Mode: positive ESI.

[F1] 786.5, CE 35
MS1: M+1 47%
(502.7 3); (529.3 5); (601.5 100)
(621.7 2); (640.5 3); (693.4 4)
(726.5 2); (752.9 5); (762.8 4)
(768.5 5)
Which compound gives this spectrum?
Ion C42H77NO10P+, likely [M+H]+ of C42H76NO10P; structure open. Retention time: 65.2 min.

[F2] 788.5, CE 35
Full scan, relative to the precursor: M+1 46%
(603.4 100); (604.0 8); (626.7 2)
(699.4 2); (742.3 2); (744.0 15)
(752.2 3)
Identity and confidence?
Best ion formula, uncertain: C42H79NO10P+. A better scan would help confirm this. Retention time: 66.7 min.

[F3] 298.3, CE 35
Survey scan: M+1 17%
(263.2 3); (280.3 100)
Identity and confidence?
Best ion formula, uncertain: C18H36NO2+. Retention time: 66.8 min.
Chance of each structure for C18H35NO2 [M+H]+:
- Cassine, CC(=O)CCCCCCCCCCC1CCC(O)C(C)N1 (0.10)
- other (0.90)

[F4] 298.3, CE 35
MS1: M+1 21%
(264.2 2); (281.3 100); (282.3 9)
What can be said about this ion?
Best ion formula, uncertain: C18H36NO2+. A better scan would help confirm this. Retention time: 66.9 min.

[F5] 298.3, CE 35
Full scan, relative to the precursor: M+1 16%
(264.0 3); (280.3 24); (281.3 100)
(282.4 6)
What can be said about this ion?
Best ion formula, uncertain: C18H36NO2+. A better scan would help confirm this. Retention time: 66.9 min.

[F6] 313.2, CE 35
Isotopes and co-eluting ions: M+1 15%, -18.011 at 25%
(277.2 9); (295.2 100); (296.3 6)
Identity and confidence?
Ion formula C18H33O4+; adduct and structure open. Retention time: 68.7 min.

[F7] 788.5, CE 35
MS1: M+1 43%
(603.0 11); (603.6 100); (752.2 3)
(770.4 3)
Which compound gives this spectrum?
Best ion formula, uncertain: C42H79NO10P+. A better scan would help confirm this. Retention time: 68.8 min.

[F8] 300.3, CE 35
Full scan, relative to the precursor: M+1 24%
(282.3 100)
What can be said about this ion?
Best ion formula, uncertain: C18H38NO2+. A better scan would help confirm this. Retention time: 68.9 min.

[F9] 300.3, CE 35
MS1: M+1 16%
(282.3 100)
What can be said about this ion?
Best ion formula, uncertain: C18H38NO2+. Retention time: 70.2 min.

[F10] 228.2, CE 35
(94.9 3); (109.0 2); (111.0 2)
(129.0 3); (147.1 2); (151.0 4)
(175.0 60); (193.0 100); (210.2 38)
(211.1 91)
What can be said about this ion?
Best ion formula, uncertain: C13H26NO2+. A better scan would help confirm this. Retention time: 70.3 min.

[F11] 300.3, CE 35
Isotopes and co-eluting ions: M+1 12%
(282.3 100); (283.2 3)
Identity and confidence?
Best ion formula, uncertain: C18H38NO2+. This ion alone may not settle the call. Retention time: 70.5 min.

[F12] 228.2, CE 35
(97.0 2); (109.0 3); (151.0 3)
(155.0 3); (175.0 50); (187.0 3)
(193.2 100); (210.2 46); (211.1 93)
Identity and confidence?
Best ion formula, uncertain: C13H26NO2+. A better scan would help confirm this. Retention time: 70.7 min.

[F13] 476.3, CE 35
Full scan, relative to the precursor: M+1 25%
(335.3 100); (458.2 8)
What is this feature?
Tentatively the lipid LPE 18:3 (C23H42NO7P, [M+H]+). A better scan would help confirm this. Retention time: 74.0 min.

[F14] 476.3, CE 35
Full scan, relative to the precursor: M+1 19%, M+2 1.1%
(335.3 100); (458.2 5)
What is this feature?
Best ion formula, uncertain: C23H43NO7P+. A better scan would help confirm this. Retention time: 74.1 min.

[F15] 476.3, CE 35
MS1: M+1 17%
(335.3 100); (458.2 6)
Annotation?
Best ion formula, uncertain: C23H43NO7P+. A better scan would help confirm this. Retention time: 74.1 min.

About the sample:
Listed for the study as a whole: food metagenome, blank sample
Acquired on: LTQ-FT (Thermo Fisher Scientific)
This injection: food: Bread; organism: food metagenome
Dataset: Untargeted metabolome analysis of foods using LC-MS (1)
